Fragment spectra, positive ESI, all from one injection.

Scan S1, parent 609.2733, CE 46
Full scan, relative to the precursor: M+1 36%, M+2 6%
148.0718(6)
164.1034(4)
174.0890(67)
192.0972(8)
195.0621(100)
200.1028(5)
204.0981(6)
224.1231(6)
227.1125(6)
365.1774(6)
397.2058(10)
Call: The ion is C33H41N2O9+. Retention time: 7.3 min.

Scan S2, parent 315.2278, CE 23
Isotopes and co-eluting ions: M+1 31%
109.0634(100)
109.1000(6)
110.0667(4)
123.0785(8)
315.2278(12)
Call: Tentatively progesterone, CC(=O)C1CCC2C3CCC4=CC(=O)CCC4(C)C3CCC12C (C21H30O2, [M+H]+). Class: Steroids and steroid derivatives. Retention time: 7.3 min.
Fragment ions: 109.0634: C7H9O+ | 109.1000: C8H13+ | 123.0785: C8H11O+ | 315.2278: C21H31O2+ precursor
Possible structures for C21H30O2 [M+H]+ (probability): progesterone, CC(=O)C1CCC2C3CCC4=CC(=O)CCC4(C)C3CCC12C, p=60% | C=C1CCC(O)CC1=CC=C1CCCC2(C)C(C(C)=O)CCC12, p=8% | CC(=O)C1CCC2C1CCC1(C)C2CCC2=CC(=O)CCC21C, p=7% | CC(C)C12CCC3C(CCC4=CC(=O)CCC43C)C1CCC2=O, p=4% | not listed, p=21%

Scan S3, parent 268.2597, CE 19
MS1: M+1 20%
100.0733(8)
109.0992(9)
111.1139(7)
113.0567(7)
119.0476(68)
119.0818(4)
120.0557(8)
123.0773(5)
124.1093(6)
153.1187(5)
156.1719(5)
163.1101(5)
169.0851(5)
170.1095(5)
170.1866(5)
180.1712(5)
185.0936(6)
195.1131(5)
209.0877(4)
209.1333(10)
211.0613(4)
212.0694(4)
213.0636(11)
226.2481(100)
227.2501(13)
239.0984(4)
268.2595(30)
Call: Ion formula probably C17H34NO+. May be an in-source fragment. Much of the strong signal is not assigned to this ion. Retention time: 7.3 min.

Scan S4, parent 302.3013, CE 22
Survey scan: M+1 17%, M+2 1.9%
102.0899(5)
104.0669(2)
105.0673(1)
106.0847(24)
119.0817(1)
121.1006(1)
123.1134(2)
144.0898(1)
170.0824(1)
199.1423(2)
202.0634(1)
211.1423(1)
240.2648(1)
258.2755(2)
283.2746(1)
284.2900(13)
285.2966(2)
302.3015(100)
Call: The ion is C18H40NO2+. This scan alone may not settle the call. Retention time: 7.4 min.
Fragment ions: 121.1006: C9H13+ | 258.2755: C16H36NO+ loss of C2H4O | 302.3015: C18H40NO2+ precursor

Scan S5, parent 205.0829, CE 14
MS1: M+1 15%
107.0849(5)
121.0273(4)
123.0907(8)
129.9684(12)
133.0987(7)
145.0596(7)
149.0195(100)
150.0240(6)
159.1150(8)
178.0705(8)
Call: Losses from the precursor: C4H8 to 149.0195. Fragments with one fitting formula: 123.0907 C7H11N2+. No confident formula. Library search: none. Retention time: 7.4 min.

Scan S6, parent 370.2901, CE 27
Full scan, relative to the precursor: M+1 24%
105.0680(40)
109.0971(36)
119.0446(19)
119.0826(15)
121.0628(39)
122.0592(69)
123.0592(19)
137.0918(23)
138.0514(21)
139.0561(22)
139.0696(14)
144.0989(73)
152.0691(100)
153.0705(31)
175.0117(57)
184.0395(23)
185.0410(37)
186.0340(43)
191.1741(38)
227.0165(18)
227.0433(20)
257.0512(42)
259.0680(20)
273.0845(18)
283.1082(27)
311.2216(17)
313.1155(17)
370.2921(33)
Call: Ion formula probably C21H40NO4+. This scan alone may not settle the call. Much of the strong signal is not assigned to this ion. Retention time: 7.4 min.

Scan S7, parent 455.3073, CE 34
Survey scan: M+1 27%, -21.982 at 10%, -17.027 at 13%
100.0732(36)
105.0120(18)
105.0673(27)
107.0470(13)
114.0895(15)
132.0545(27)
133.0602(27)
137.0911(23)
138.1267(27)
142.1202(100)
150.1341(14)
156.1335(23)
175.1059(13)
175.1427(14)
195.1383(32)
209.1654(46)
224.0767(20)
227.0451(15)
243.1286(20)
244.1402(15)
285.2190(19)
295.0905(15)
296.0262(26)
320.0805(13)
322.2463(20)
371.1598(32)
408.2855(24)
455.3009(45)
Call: Fragments with one fitting formula: 138.1267 C9H16N+. No confident formula. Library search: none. Retention time: 7.5 min.

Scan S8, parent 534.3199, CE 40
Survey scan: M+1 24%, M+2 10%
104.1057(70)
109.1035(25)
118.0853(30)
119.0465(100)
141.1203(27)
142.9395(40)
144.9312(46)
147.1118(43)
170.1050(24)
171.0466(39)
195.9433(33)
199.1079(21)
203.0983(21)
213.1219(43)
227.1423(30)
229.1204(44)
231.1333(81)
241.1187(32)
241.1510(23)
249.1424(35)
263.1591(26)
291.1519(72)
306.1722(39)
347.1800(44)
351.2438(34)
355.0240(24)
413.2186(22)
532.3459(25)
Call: Fragments with one fitting formula: 118.0853 C5H12NO2+, 104.1057 C5H14NO+. No confident formula. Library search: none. Retention time: 7.6 min.

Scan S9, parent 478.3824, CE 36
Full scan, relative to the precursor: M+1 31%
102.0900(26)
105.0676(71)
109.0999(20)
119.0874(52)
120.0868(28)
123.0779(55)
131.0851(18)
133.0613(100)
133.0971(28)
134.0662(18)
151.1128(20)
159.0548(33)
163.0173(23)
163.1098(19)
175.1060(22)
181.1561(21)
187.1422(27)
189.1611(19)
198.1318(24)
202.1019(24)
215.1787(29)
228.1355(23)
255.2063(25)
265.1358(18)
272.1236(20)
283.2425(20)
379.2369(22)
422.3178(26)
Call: Ion formula probably C29H52NO4+. This scan alone may not settle the call. Much of the strong signal is not assigned to this ion. Retention time: 7.6 min.

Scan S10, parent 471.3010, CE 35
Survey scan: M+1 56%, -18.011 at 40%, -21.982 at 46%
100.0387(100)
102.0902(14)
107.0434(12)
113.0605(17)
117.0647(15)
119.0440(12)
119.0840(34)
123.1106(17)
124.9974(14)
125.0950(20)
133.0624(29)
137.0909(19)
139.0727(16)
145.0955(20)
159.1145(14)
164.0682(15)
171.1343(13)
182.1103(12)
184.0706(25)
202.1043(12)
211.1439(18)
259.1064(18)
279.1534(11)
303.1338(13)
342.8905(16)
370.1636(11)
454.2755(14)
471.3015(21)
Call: Losses from the precursor: NH3 to 454.2755. Fragments with one fitting formula: 145.0955 C6H13N2O2+, 119.0840 C9H11+, 117.0647 C4H9N2O2+, 100.0387 C4H6NO2+. No confident formula. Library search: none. Retention time: 7.7 min.

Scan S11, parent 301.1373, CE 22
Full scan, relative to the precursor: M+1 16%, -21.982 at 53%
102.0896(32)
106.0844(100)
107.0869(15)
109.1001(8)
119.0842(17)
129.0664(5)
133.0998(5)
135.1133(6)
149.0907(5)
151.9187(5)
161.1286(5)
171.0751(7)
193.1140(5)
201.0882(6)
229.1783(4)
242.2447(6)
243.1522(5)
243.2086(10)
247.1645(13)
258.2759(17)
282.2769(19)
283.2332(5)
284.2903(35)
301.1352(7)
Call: The ion is C16H22NaO4+. This scan alone may not settle the call. Much of the strong signal is not assigned to this ion. Retention time: 7.7 min.

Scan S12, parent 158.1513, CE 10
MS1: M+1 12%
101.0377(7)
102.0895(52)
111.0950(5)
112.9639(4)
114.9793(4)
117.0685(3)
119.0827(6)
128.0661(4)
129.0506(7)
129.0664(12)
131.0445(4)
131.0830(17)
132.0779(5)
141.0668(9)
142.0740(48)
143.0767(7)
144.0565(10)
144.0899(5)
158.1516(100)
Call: Losses from the precursor: C4H8 to 102.0895. No confident formula. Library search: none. Retention time: 7.8 min.

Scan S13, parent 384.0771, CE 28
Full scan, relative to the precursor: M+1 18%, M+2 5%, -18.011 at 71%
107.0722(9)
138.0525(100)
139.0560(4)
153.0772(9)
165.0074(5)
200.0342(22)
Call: Tentatively Pantoprazole, COc1ccnc(CS(=O)c2nc3cc(OC(F)F)ccc3[nH]2)c1OC (C16H15F2N3O4S, [M+H]+). Much of the strong signal is not assigned to this ion. Retention time: 7.9 min.

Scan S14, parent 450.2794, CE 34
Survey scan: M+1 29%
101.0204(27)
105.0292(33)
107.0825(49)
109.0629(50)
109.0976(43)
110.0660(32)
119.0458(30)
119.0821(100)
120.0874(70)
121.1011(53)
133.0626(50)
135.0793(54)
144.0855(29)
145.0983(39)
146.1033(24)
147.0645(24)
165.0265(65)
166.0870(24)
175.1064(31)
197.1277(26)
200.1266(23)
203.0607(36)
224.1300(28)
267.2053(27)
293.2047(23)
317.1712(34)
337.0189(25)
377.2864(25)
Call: Ion formula probably C23H41NNaO6+. Retention time: 7.9 min.
Fragment ions: 101.0204: C2H6NaO3+ | 109.0629: C7H9O+ | 119.0458: C6H8NaO+ | 121.1011: C9H13+ | 135.0793: C9H11O+ | 147.0645: C6H11O4+ | 200.1266: C10H18NO3+ | 293.2047: C16H30NaO3+ | 317.1712: C17H26NaO4+

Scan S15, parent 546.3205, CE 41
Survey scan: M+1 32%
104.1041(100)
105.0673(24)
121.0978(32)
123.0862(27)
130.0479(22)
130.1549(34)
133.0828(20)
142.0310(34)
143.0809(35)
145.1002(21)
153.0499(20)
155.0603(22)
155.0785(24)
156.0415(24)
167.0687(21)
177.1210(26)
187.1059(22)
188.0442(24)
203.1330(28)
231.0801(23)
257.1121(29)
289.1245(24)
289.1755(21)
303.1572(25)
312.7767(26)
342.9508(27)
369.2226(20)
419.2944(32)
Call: Fragments with one fitting formula: 145.1002 C11H13+, 130.0479 C5H8NO3+. No confident formula. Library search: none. Retention time: 7.9 min.

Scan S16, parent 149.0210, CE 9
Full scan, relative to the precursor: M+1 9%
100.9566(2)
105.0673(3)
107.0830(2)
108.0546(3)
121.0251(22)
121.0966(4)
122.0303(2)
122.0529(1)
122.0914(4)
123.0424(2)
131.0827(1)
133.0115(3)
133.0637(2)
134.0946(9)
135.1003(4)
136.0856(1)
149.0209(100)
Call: Losses from the precursor: CO to 121.0251. No confident formula. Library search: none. Retention time: 7.9 min.

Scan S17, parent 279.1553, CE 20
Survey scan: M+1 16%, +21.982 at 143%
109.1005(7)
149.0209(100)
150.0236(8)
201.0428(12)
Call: The ion is C16H23O4+. This scan alone may not settle the call. Much of the strong signal is not assigned to this ion. Retention time: 7.9 min.

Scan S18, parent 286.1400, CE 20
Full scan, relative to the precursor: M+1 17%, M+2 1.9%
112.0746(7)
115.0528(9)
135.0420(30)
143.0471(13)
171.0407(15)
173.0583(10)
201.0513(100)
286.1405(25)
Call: The ion is C17H20NO3+. This scan alone may not settle the call. Much of the strong signal is not assigned to this ion. Retention time: 8.0 min.

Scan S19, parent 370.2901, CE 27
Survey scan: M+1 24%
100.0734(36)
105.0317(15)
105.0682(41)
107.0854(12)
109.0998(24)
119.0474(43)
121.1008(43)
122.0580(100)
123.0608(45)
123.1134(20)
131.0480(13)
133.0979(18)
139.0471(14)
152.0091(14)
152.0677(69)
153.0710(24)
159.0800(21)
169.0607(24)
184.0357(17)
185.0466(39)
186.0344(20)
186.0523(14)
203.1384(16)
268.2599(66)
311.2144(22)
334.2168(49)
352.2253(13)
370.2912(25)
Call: Ion formula probably C21H40NO4+. This scan alone may not settle the call. Retention time: 8.0 min.

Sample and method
Source: Homo sapiens
Mass spectrometer: Agilent 6550 QTOF
Method: RPLC positive mode
Material: follicular fluid
This injection: fertility status: Control; sample source: Follicular fluid
Dataset: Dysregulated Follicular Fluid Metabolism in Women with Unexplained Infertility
